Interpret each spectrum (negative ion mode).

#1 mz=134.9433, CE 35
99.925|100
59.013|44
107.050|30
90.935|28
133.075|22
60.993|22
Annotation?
No formula scored well. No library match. The spectrum may be mixed. RT 20.3 min.

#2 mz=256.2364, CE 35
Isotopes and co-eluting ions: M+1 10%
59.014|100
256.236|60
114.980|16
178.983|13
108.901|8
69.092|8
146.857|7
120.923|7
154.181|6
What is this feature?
Likely formula C16H32O2 ([M-H]-, ion C16H31O2-). What was isolated is the M+1 isotope of that ion. Estimated probability 0.72. RT 20.3 min.

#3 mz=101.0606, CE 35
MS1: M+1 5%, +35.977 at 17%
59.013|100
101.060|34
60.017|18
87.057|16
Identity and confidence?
Neutral losses: C3H6 to 59.013. Composition C5H9O2-; not identified further. A better scan would help confirm this. Estimated probability 0.98. RT 20.3 min.

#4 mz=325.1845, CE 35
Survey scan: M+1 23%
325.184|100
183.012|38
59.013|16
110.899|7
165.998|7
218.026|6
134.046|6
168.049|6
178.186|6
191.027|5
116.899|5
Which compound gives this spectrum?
Likely formula C18H30O3S ([M-H]-, ion C18H29O3S-). A better scan would help confirm this. Estimated probability 0.83. RT 20.3 min.
Chance of each structure for C18H30O3S [M-H]-: Dodecylbenzenesulfonic acid, CCCCCCCCCCCCc1ccc(S(=O)(=O)O)cc1, p=26%; 4-dodecan-3-ylbenzenesulfonic acid, CCCCCCCCCC(CC)c1ccc(S(=O)(=O)O)cc1, p=7%; none of these, p=67%

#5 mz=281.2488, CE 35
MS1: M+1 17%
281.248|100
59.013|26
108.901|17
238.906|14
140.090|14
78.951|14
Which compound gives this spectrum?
Tentative composition C18H33O2-. RT 20.3 min.

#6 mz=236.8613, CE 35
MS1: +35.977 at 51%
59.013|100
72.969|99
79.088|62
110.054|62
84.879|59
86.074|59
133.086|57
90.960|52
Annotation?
Likely inorganic or metal-containing ion. A better scan would help confirm this. Estimated probability 0.78. RT 20.3 min.

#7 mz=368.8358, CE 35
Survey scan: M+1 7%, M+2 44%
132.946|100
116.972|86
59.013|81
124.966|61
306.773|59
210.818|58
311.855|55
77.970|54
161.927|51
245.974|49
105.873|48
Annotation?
Likely inorganic or metal-containing ion. Estimated probability 0.65. RT 20.3 min.

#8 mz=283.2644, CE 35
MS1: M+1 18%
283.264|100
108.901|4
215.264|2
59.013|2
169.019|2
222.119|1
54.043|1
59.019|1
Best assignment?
Tentative composition C18H35O2-. RT 20.3 min.

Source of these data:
Organism: Vibrio cholerae
MS platform: Thermo Fusion Orbitrap
Run details: genotype: wild type; material: bacterial cells; method: hilic neg; strain: N16961 background; sample source: Bacterial origin
Dataset: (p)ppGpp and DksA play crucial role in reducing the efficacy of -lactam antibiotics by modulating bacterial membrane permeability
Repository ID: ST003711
